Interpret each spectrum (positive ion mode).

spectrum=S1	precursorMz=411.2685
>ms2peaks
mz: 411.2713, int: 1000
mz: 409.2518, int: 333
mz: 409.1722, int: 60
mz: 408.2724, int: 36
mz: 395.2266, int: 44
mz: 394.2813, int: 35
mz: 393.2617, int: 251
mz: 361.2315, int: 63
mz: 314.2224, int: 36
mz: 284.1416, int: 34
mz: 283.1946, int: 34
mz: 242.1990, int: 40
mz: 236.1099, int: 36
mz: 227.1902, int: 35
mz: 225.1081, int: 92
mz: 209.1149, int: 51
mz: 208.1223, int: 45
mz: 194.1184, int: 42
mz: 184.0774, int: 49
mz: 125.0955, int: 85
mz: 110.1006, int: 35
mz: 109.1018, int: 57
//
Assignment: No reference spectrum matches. Tentative formulas, best first: C18H39N2O8+ (64% of fragment height). Fragments with one fitting formula: 109.1018 C8H13+. Eluted at 6.0 min.

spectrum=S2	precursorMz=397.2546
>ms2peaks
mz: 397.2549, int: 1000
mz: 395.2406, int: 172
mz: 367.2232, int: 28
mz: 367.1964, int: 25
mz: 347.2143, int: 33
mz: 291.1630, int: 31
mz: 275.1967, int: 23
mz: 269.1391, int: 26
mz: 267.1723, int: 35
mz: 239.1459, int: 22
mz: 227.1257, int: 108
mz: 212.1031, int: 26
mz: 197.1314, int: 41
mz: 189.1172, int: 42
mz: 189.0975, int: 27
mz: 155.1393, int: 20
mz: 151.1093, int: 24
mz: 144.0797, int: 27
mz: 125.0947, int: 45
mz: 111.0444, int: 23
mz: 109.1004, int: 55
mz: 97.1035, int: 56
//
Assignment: Best ion formula, uncertain: C22H37O6+. This scan alone may not settle the call. Eluted at 5.3 min.

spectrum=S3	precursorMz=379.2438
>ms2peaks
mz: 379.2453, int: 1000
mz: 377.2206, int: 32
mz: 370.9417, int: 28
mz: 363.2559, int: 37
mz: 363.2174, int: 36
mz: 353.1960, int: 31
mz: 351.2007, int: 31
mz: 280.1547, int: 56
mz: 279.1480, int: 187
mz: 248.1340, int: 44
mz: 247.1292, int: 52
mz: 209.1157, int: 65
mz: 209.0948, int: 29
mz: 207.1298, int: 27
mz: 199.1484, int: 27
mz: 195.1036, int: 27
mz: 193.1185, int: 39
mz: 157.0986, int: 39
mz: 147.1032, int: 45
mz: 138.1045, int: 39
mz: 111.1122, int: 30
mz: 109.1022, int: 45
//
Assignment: Best ion formula, uncertain: C20H36NaO5+. This ion alone may not settle the call. Eluted at 6.0 min.

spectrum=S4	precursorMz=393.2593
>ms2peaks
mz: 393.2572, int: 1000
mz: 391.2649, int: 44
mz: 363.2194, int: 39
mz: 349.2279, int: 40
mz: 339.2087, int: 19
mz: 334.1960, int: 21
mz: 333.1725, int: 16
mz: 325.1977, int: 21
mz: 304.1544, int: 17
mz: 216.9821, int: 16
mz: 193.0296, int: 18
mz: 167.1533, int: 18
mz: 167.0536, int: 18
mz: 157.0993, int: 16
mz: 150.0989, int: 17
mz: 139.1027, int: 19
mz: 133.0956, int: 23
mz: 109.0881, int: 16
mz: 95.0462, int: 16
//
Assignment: Best ion formula, uncertain: C21H38NaO5+. This ion alone may not settle the call. Eluted at 6.0 min.

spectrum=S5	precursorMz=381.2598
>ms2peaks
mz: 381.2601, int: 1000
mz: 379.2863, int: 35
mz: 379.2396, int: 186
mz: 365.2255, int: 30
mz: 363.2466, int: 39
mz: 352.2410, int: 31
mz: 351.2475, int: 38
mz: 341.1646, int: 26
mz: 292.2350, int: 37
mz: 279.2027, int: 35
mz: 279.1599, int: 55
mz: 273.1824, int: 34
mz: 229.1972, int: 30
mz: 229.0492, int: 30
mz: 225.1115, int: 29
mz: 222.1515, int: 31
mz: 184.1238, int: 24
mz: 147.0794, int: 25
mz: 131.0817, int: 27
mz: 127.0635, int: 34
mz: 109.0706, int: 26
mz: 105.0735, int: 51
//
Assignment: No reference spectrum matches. No confident formula. Losses from the precursor: CH2O to 351.2475. Eluted at 6.1 min.

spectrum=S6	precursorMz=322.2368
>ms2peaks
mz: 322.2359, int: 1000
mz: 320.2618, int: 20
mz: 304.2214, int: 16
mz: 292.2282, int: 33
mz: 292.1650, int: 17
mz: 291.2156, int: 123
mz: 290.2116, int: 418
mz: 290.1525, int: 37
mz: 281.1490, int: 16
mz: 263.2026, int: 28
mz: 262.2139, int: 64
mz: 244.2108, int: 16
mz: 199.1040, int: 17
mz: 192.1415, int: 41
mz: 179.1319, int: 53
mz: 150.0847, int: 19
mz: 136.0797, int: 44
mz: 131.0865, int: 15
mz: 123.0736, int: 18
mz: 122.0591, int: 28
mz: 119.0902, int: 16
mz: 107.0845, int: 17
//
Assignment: Best ion formula, uncertain: C19H32NO3+. This scan alone may not settle the call. Estimated probability 0.78. Eluted at 4.4 min.
Annotated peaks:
- 122.0591 C7H8NO+
- 262.2139 C17H28NO+
- 263.2026 C17H27O2+
- 290.2116 C18H28NO2+
- 292.2282 C18H30NO2+
- 322.2359 precursor

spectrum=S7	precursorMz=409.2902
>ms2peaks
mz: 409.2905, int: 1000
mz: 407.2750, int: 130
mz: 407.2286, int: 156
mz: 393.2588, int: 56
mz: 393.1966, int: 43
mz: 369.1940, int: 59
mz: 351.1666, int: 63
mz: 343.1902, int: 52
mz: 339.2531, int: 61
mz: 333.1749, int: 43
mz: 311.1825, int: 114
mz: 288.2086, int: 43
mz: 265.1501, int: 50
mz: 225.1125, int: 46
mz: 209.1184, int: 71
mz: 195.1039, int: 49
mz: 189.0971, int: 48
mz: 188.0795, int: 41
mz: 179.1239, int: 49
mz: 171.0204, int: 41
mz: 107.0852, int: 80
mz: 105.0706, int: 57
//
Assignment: Best ion formula, uncertain: C24H41O5+. This ion alone may not settle the call. Eluted at 6.2 min.

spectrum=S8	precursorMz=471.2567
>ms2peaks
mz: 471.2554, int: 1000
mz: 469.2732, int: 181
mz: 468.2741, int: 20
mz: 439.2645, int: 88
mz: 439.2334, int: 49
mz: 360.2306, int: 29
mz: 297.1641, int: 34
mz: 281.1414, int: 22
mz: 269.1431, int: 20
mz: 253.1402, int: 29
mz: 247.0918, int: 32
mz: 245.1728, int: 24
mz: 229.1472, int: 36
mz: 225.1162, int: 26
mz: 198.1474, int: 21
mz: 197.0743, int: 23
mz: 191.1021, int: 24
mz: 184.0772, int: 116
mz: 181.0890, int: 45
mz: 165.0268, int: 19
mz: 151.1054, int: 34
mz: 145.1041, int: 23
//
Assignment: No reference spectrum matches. No confident formula. Losses from the precursor: CH4O to 439.2334. Eluted at 5.5 min.

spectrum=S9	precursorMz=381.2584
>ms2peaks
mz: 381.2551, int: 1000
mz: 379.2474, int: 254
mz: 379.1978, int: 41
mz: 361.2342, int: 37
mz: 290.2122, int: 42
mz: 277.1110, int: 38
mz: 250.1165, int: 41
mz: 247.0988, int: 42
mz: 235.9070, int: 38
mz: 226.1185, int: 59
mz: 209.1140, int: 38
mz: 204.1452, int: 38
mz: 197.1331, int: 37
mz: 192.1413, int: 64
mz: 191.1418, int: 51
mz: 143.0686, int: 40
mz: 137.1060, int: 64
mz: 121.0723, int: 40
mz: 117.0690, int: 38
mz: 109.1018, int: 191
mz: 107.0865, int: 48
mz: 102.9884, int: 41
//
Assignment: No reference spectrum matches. No confident formula. Fragments with one fitting formula: 109.1018 C8H13+, 107.0865 C8H11+. Eluted at 6.1 min.

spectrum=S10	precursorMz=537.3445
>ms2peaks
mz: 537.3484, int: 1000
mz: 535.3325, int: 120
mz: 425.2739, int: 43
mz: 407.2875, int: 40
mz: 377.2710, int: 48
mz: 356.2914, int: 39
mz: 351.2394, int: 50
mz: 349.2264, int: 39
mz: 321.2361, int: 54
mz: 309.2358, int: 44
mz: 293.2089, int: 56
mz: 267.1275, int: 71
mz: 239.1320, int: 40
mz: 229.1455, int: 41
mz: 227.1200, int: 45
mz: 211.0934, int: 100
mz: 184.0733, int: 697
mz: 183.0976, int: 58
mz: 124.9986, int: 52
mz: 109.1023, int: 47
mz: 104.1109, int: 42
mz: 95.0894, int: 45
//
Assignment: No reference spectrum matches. No confident formula. Fragments with one fitting formula: 109.1023 C8H13+. Eluted at 6.6 min.

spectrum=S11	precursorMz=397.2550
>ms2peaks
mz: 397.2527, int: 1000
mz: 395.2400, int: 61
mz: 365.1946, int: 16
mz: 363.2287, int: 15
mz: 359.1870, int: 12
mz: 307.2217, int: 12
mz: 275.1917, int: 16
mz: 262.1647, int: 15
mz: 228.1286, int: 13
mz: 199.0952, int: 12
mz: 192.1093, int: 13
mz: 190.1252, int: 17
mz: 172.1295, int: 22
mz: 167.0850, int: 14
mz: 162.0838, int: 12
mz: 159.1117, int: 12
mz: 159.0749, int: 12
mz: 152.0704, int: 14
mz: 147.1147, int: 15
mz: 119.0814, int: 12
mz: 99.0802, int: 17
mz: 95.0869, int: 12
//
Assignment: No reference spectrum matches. No confident formula. Fragments with one fitting formula: 95.0869 C7H11+. Eluted at 5.4 min.

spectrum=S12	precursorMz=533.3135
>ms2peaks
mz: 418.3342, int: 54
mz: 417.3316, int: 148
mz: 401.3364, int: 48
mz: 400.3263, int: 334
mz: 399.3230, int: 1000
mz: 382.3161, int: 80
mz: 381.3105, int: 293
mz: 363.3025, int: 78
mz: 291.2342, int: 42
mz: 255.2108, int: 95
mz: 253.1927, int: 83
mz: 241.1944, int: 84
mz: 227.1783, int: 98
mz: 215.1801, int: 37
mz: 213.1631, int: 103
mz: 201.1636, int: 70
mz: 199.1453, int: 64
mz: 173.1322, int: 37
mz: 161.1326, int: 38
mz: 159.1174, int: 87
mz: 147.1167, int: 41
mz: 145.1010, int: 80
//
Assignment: Ion formula C27H49O8S+; adduct and structure open. Much of the strong signal is not assigned to this ion. Eluted at 4.8 min.

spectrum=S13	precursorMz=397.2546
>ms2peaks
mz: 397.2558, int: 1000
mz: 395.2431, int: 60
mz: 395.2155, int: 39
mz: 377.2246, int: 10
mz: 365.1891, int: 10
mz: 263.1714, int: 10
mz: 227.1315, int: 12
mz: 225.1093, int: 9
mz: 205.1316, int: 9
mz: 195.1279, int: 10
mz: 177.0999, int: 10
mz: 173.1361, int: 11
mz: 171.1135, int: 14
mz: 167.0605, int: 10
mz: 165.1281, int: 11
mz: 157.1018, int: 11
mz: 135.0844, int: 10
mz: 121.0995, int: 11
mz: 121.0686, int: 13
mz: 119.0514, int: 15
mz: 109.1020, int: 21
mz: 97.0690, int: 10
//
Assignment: Best ion formula, uncertain: C22H37O6+. This scan alone may not settle the call. Eluted at 5.3 min.

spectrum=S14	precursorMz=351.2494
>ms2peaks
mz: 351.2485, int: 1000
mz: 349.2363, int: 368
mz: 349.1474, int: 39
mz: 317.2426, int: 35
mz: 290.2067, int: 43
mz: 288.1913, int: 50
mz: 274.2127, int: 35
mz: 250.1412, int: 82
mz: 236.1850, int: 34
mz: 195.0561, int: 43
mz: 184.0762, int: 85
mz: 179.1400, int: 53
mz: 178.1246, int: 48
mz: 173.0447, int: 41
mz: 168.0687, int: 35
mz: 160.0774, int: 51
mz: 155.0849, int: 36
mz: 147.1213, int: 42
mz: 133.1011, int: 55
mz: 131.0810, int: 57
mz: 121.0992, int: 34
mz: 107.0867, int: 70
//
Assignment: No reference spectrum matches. No confident formula. Fragments with one fitting formula: 133.1011 C10H13+, 107.0867 C8H11+. Eluted at 6.4 min.

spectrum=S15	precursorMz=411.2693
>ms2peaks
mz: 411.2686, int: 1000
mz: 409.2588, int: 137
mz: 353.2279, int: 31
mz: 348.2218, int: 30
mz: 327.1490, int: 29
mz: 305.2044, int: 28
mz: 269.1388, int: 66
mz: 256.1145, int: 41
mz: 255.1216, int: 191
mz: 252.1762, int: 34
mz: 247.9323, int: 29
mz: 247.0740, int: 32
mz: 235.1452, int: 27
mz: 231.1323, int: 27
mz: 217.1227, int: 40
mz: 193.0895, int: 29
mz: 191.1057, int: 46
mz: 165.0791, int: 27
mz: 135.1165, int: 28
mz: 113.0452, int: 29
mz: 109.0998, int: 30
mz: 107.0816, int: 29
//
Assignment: Best ion formula, uncertain: C19H41NO6P+. The selected precursor is its M+1 isotope peak. Eluted at 5.5 min.

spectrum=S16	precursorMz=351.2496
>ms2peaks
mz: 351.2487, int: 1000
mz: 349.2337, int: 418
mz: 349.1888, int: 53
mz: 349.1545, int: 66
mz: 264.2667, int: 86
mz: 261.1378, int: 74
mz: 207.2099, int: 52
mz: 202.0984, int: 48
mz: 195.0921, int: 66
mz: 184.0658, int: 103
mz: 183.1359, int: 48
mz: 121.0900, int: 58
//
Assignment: Ion formula C19H36NaO4+; adduct and structure open. This ion alone may not settle the call. Eluted at 6.6 min.

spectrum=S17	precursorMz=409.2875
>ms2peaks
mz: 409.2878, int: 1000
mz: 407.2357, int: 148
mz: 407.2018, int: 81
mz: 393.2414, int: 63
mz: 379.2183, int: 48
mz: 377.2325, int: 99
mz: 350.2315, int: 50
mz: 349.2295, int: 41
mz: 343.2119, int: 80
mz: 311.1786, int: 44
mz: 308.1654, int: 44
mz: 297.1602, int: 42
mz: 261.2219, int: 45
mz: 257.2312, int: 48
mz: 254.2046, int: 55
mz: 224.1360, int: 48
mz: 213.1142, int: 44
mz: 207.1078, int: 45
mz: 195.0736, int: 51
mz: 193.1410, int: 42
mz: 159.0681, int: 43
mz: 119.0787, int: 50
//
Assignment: Best ion formula, uncertain: C26H37N2O2+. This scan alone may not settle the call. Eluted at 6.2 min.

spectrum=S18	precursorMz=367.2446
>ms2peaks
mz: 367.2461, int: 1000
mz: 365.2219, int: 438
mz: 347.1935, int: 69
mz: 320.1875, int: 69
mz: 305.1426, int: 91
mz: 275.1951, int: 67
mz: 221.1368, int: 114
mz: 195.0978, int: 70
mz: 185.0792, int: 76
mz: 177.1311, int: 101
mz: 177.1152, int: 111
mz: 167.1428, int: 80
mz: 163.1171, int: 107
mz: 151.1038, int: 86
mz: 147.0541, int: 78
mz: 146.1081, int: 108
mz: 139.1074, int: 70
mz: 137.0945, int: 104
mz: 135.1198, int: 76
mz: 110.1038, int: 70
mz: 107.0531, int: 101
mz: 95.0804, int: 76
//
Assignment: Best ion formula, uncertain: C19H36NaO5+. This ion alone may not settle the call. Eluted at 5.0 min.

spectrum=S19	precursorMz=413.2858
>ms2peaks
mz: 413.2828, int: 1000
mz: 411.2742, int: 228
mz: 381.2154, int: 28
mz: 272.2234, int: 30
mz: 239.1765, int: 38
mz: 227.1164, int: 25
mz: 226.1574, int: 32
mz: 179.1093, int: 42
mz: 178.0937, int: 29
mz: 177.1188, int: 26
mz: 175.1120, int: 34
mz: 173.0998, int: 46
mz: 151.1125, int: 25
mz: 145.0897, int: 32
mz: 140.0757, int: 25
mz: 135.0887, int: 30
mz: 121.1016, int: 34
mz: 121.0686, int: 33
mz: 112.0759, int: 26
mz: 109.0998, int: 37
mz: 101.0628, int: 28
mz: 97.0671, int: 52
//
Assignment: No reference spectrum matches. No confident formula. Fragments with one fitting formula: 121.1016 C9H13+. Eluted at 5.3 min.

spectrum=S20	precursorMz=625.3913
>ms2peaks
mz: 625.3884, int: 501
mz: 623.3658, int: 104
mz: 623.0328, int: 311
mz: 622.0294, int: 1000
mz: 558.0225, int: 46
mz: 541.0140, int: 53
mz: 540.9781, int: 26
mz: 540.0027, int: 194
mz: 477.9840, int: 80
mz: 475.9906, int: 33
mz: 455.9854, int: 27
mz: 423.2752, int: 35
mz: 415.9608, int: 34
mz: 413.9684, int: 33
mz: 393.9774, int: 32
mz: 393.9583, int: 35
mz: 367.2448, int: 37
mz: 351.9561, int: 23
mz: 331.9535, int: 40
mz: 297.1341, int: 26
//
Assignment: Best ion formula, uncertain: C30H59NO10P+. The selected precursor is its M+1 isotope peak. Eluted at 6.1 min.

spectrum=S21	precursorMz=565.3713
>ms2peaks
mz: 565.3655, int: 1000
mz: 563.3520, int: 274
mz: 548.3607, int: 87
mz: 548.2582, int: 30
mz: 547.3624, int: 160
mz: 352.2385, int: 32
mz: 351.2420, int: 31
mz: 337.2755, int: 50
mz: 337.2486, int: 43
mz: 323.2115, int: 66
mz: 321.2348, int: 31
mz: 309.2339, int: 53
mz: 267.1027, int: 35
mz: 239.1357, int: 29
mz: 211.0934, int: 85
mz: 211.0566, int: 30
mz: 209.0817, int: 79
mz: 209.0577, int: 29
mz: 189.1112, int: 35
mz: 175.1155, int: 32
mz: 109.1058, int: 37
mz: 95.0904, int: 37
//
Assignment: Ion formula C30H54NaO8+; adduct and structure open. This ion alone may not settle the call. Eluted at 6.6 min.

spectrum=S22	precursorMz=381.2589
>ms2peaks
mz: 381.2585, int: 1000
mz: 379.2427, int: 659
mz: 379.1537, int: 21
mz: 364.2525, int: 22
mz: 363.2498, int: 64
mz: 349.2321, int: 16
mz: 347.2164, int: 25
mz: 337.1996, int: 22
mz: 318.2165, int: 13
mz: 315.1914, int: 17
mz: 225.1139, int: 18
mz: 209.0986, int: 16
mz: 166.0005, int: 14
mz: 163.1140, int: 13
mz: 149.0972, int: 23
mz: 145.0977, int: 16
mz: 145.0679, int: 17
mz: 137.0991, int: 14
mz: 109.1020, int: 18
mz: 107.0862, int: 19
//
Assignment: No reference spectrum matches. Tentative formulas, best first: C18H41N2O2S2+ (81% of fragment height). Eluted at 6.2 min.

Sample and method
Source given for the study: animalia
MS platform: maXis
Preparation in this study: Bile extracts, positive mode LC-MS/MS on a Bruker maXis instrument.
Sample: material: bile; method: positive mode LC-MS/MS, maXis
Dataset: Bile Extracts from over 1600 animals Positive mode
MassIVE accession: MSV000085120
